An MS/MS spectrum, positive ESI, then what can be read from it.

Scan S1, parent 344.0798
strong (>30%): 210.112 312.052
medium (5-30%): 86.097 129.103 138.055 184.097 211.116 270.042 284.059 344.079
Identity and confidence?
Fragments with one fitting formula: 138.055 C7H8NO2+, 129.103 C6H13N2O+, 86.097 C5H12N+. Elutes at 147 s.

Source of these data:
Organism: Rattus norvegicus
Instrument: Q Exactive
Treatment: prebiotic diet (GOS and polydextrose)
Method: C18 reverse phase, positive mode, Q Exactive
Time: time point 2
Material: feces
Strain: Sprague Dawley
Extract: methanol-water methanol-water (1:1)
Latitude and longitude as deposited: 42.06 N, 87.67 W
Dataset: ONR Primary - Stool and Plasma
Keywords: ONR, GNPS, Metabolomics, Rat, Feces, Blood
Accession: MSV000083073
